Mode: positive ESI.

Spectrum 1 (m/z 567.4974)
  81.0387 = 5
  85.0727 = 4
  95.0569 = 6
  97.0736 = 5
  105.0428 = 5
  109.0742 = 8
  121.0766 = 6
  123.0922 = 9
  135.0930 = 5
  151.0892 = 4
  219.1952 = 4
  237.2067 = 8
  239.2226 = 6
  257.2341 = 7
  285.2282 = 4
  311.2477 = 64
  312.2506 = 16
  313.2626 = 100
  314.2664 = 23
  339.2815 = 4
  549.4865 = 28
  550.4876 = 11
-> Losses from the precursor: H2O to 549.4865. RT = 568 s

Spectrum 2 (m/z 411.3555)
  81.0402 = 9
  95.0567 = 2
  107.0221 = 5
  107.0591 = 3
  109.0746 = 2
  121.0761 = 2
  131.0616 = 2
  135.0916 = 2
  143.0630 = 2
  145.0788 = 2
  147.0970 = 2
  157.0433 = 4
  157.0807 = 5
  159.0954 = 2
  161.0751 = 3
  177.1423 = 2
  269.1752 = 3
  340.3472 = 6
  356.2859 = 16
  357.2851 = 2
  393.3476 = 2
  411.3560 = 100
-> Unknown. RT = 572 s

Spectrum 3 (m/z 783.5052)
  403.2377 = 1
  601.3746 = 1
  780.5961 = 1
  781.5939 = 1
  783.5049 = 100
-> Best ion formula, uncertain: C44H72NaO10+. RT = 592 s

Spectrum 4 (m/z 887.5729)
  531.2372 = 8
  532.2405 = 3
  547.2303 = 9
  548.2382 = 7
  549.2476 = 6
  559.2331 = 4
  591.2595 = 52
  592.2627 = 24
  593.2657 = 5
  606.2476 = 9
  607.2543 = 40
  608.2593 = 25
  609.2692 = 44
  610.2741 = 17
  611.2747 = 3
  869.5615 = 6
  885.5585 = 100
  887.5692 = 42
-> Best ion formula, uncertain: C55H73N4O6+. What was isolated is the M+2 isotope of that ion. RT = 592 s

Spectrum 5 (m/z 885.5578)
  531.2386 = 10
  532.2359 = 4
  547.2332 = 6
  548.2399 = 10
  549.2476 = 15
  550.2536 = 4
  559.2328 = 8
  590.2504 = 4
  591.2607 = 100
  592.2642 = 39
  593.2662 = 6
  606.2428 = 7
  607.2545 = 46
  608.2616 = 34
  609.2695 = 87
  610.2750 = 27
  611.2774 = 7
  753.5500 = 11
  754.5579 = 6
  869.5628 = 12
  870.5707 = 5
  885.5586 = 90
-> C55H73N4O6+; most likely C55H72N4O6 as [M+H]+. No structure assigned. Likely class: Tetrapyrroles and derivatives. A better scan would help confirm this. RT = 596 s.
Fragment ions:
- 531.2386 C33H31N4O3+
- 547.2332 C33H31N4O4+
- 548.2399 C35H34NO5+
- 549.2476 C33H33N4O4+
- 559.2328 C34H31N4O4+
- 591.2607 C35H35N4O5+
- 607.2545 C35H35N4O6+
- 609.2695 C35H37N4O6+
- 754.5579 C53H72NO2+
- 885.5586 precursor
Ranked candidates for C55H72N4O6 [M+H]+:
- C=CC1=C(C)C2=NC1=CC1=NC(=C(CC)C1=CO)C=c1[nH]c3c(c1C)C(=O)C(C(=O)OC)C=3C1=NC(=C2)C(C)C1CCC(=O)OCC=C(C)CCCC(C)CCCC(C)CCCC(C)C 30%
- C=CC1=C(C)C2=NC1=CC1=NC(=CC3=NC4=C(C5=NC(=C2)C(C)C5CCC(=O)OCC=C(C)CCCC(C)CCCC(C)CCCC(C)C)C(O)(C(=O)OC)C(=O)C4=C3C)C(CC)=C1C 6%
- C=CC1=C2C=C3N=C(C=c4[nH]c5c(c4C)C(=O)C(C(=O)OC)C=5C4=NC(=CC(=N2)C1=CO)C(C)C4CCC(=O)OCC=C(C)CCCC(C)CCCC(C)CCCC(C)C)C(CC)=C3C 3%
- none of these 61%

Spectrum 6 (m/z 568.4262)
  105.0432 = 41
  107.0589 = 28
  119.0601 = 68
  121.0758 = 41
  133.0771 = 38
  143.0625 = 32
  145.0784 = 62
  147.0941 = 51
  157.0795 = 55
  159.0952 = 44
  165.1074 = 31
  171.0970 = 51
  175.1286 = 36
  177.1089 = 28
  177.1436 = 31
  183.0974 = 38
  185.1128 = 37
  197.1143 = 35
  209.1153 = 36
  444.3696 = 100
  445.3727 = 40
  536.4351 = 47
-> Unknown. RT = 603 s

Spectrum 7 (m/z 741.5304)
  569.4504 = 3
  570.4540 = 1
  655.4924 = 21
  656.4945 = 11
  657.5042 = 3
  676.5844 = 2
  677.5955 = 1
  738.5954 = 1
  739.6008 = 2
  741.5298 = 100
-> Candidate ion formulas, none certain: C45H73O8+ 0.13. RT = 619 s

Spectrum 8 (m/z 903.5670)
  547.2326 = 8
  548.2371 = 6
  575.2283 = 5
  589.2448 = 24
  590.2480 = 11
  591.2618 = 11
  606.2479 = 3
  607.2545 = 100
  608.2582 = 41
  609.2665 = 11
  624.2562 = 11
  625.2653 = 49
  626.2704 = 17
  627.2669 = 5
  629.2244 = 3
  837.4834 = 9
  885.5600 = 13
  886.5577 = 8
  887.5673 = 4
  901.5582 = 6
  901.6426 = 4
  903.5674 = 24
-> C55H75N4O7+; most likely C55H74N4O7 as [M+H]+. No structure assigned. A better scan would help confirm this. RT = 651 s.
Fragment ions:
- 547.2326 C33H31N4O4+
- 575.2283 C34H31N4O5+
- 589.2448 C35H33N4O5+
- 591.2618 C35H35N4O5+
- 607.2545 C35H35N4O6+
- 609.2665 C35H37N4O6+
- 625.2653 C35H37N4O7+
- 885.5600 C55H73N4O6+ (loss of H2O)
- 903.5674 precursor
Ranked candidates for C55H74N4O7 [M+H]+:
- C=Cc1c(C)c2cc3nc(c4c5nc(cc6[nH]c(cc1[nH]2)c(C)c6CC)C(C)=C5C(=O)OC4(O)C(=O)OC)C(CCC(=O)OCC=C(C)CCCC(C)CCCC(C)CCCC(C)C)C3C 7%
- CCC1=C(C)C2=NC1=CC1=C(C)C3=C(O)C(O)(C(=O)OC)C(=C4NC(=CC5=NC(=C2)C(C(C)=O)=C5C)C(C)C4CCC(=O)OCC=C(C)CCCC(C)CCCC(C)CCCC(C)C)C3=N1 4%
- none of these 89%

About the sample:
Source: Cyanobacteria
Acquired on: maXis
Method: C18 reversed phase, ESI, maXis Q-TOF
Data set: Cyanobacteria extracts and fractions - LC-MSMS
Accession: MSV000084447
